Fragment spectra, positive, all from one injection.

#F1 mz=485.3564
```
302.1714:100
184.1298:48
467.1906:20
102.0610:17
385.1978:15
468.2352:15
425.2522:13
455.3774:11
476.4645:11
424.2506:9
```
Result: The ion is C26H49N2O6+. This scan alone may not settle the call. Much of the strong signal is not assigned to this ion. It comes off at 6.1 min.

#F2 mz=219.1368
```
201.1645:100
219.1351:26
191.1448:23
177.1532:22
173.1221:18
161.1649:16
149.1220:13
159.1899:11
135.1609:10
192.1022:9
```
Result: The ion is C14H19O2+. This scan alone may not settle the call. Much of the strong signal is not assigned to this ion. It comes off at 6.2 min.

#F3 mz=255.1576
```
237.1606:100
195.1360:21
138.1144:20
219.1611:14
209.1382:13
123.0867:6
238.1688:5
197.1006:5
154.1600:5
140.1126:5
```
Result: Best ion formula, uncertain: C14H23O4+. This scan alone may not settle the call. Much of the strong signal is not assigned to this ion. It comes off at 6.2 min.

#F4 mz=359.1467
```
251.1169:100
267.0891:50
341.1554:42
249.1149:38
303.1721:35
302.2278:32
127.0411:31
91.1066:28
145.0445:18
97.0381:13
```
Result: The ion is C20H23O6+. This scan alone may not settle the call. Much of the strong signal is not assigned to this ion. It comes off at 6.2 min.

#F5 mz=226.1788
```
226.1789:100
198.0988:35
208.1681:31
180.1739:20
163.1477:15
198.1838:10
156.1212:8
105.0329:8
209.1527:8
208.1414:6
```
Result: The ion is C13H24NO2+. It comes off at 6.2 min.
Fragment ions: m/z 226.1789 C13H24NO2+ precursor; m/z 209.1527 C13H21O2+ (loss of NH3); m/z 208.1681 C13H22NO+ (loss of H2O); m/z 198.1838 C12H24NO+ (loss of CO); m/z 180.1739 C12H22N+ (loss of CH2O2); m/z 163.1477 C12H19+ (loss of CH5NO2); m/z 105.0329 C7H5O+

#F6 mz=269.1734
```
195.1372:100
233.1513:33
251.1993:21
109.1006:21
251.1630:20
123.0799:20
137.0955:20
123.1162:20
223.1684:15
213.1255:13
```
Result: C15H25O4+; most likely C15H24O4 as [M+H]+. No structure assigned. It comes off at 6.3 min.
Fragment ions: m/z 251.1630 C15H23O3+ (loss of H2O); m/z 223.1684 C14H23O2+ (loss of CH2O2); m/z 195.1372 C12H19O2+ (loss of C3H6O2); m/z 137.0955 C9H13O+; m/z 123.1162 C9H15+; m/z 123.0799 C8H11O+; m/z 109.1006 C8H13+

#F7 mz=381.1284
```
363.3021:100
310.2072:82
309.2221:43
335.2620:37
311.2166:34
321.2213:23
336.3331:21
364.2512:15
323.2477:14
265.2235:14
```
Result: Best ion formula, uncertain: C20H22NaO6+. It comes off at 6.4 min.

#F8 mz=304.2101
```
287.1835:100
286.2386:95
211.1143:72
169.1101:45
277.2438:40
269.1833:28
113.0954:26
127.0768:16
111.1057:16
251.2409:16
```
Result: Best ion formula, uncertain: C15H30NO5+. It comes off at 6.4 min.

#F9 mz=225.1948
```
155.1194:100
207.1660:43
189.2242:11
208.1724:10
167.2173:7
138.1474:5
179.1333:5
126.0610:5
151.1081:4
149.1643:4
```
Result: The ion is C13H25N2O+. This scan alone may not settle the call. It comes off at 6.5 min.

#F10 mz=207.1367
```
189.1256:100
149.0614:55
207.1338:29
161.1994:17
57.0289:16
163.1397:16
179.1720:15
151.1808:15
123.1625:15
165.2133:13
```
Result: The ion is C13H19O2+. Much of the strong signal is not assigned to this ion. It comes off at 6.5 min.

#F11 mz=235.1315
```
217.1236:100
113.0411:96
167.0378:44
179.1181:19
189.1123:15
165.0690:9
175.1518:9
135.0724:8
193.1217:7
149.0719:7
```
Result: Best ion formula, uncertain: C14H19O3+. Much of the strong signal is not assigned to this ion. It comes off at 6.5 min.

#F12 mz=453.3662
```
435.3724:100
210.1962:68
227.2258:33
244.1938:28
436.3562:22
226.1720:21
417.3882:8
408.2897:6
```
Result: Best ion formula, uncertain: C26H49N2O4+. This scan alone may not settle the call. It comes off at 6.6 min.

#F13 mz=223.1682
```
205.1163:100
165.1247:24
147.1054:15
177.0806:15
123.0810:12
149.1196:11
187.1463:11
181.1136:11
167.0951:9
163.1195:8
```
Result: The ion is C14H23O2+. This scan alone may not settle the call. Much of the strong signal is not assigned to this ion. It comes off at 6.6 min.

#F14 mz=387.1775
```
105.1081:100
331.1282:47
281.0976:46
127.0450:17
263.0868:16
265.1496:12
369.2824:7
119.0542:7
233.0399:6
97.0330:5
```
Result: Best ion formula, uncertain: C22H27O6+. This scan alone may not settle the call. Much of the strong signal is not assigned to this ion. It comes off at 6.7 min.

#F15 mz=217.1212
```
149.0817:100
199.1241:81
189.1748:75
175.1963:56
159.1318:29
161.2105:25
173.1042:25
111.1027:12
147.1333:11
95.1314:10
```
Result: Best ion formula, uncertain: C14H17O2+. This scan alone may not settle the call. Much of the strong signal is not assigned to this ion. It comes off at 6.7 min.

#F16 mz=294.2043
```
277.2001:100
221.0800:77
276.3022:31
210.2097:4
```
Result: Best ion formula, uncertain: C17H28NO3+. This scan alone may not settle the call. Much of the strong signal is not assigned to this ion. It comes off at 6.7 min.

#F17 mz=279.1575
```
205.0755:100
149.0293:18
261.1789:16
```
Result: The ion is C16H23O4+. This scan alone may not settle the call. Much of the strong signal is not assigned to this ion. It comes off at 6.7 min.

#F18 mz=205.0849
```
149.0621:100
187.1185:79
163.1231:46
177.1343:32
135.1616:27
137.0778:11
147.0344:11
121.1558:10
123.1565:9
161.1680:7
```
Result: Best ion formula, uncertain: C12H13O3+. This scan alone may not settle the call. Much of the strong signal is not assigned to this ion. It comes off at 6.8 min.

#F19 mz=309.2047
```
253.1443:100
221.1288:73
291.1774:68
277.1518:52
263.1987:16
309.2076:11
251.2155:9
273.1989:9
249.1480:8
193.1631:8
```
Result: The ion is C18H29O4+. This scan alone may not settle the call. Much of the strong signal is not assigned to this ion. It comes off at 6.8 min.

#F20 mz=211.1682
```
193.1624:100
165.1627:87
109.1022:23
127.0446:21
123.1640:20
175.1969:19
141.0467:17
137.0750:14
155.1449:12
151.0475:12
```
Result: The ion is C13H23O2+. Much of the strong signal is not assigned to this ion. It comes off at 6.8 min.

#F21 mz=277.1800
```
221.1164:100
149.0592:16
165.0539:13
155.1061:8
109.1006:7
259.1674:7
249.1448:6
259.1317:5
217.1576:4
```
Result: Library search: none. No confident formula. Fragments with one fitting formula: 155.1061 C9H15O2+, 109.1006 C8H13+. It comes off at 6.8 min.

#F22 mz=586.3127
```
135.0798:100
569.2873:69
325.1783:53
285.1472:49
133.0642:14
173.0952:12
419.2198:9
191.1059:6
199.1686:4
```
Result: Tentatively CC(C)(c1ccc(O)cc1)c1ccc(OCC(O)COc2ccc(C(C)(C)c3ccc(OCC4CO4)cc3)cc2)cc1 or a related isomer (C36H40O6, [M+NH4]+). Class: Benzene and substituted derivatives. It comes off at 6.8 min.
Fragment ions: m/z 569.2873 C36H41O6+ (loss of NH3); m/z 419.2198 C27H31O4+; m/z 325.1783 C21H25O3+; m/z 285.1472 C18H21O3+; m/z 199.1686 C12H23O2+; m/z 191.1059 C12H15O2+; m/z 173.0952 C12H13O+; m/z 135.0798 C9H11O+; m/z 133.0642 C9H9O+
Structure candidates for C36H40O6 [M+NH4]+, most likely first: CC(C)(c1ccc(O)cc1)c1ccc(OCC(O)COc2ccc(C(C)(C)c3ccc(OCC4CO4)cc3)cc2)cc1: 0.39; CC1(C)c2ccc(cc2)OCC(O)COc2ccc(cc2)C(C)(C)c2ccc(cc2)OCC(O)COc2ccc1cc2: 0.32; not listed: 0.29

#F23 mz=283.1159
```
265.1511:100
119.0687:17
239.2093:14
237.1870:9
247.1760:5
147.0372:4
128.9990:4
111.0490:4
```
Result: Best ion formula, uncertain: C14H19O6+. This scan alone may not settle the call. Much of the strong signal is not assigned to this ion. It comes off at 6.9 min.

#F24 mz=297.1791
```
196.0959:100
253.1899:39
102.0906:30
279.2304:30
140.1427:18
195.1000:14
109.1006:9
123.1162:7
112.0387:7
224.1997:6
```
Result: C15H25N2O4+; most likely C15H24N2O4 as [M+H]+. No structure assigned. This scan alone may not settle the call. It comes off at 6.9 min.
Fragment ions: m/z 253.1899 C14H25N2O2+ (loss of CO2); m/z 196.0959 C10H14NO3+; m/z 195.1000 C11H15O3+; m/z 140.1427 C9H18N+; m/z 123.1162 C9H15+; m/z 112.0387 C5H6NO2+; m/z 109.1006 C8H13+; m/z 102.0906 C5H12NO+

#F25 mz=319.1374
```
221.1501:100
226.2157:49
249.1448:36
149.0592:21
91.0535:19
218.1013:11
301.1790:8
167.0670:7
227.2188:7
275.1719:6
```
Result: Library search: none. No confident formula. Fragments with one fitting formula: 91.0535 C7H7+. Possible markers: 91.0535 (benzyl or tropylium). It comes off at 6.9 min.

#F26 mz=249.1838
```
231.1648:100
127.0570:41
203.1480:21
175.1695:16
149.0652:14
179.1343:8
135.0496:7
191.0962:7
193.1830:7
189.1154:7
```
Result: The ion is C16H25O2+. This scan alone may not settle the call. Much of the strong signal is not assigned to this ion. It comes off at 7.0 min.

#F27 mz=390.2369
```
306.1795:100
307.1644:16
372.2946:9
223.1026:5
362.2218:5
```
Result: C21H32N3O4+; most likely C21H31N3O4 as [M+H]+. No structure assigned. It comes off at 7.1 min.
Fragment ions: m/z 307.1644 C16H23N2O4+ (loss of C5H9N); m/z 306.1795 C16H24N3O3+ (loss of C5H8O)

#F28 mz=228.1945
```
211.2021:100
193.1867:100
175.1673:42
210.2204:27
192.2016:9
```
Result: The ion is C13H26NO2+. This scan alone may not settle the call. Much of the strong signal is not assigned to this ion. It comes off at 7.1 min.

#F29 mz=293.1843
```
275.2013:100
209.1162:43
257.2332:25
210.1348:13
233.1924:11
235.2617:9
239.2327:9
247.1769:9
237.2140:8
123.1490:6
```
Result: Best ion formula, uncertain: C16H25N2O3+. It comes off at 7.2 min.

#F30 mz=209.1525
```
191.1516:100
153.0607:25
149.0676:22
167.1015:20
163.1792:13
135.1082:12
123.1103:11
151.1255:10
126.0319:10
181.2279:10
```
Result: The ion is C13H21O2+. This scan alone may not settle the call. Much of the strong signal is not assigned to this ion. It comes off at 7.2 min.

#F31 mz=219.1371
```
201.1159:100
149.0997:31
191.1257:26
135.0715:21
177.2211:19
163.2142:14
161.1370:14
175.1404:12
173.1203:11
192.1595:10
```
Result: The ion is C14H19O2+. This scan alone may not settle the call. Much of the strong signal is not assigned to this ion. It comes off at 7.2 min.

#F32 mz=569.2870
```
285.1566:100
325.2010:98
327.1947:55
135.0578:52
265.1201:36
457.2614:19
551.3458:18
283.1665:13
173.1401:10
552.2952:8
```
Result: Best ion formula, uncertain: C36H41O6+. This scan alone may not settle the call. It comes off at 7.2 min.

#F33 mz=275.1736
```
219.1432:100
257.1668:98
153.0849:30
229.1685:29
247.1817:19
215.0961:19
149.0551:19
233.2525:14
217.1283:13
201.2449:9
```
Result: Best ion formula, uncertain: C16H23N2O2+. This scan alone may not settle the call. It comes off at 7.3 min.

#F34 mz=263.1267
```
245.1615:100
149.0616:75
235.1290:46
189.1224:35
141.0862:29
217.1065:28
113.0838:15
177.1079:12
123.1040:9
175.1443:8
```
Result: The ion is C15H19O4+. This scan alone may not settle the call. Much of the strong signal is not assigned to this ion. It comes off at 7.4 min.

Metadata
Organism: Homo sapiens
MS platform: LTQ Orbitrap Velos
Preparation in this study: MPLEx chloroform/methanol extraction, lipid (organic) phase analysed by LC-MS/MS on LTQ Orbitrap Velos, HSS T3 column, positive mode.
Run details: material: primary human microvascular endothelial cells; extract: MPLEx chloroform phase (lipids); method: lipidomics, positive mode, HSS T3 column, LTQ Orbitrap Velos; treatment: mock infection; time: 12 h
Data set: Primary human microvascular endothelial cells lipidome response to an icMERS (GNPS)
Tags: omics, lipidomics, MERS-CoV
MassIVE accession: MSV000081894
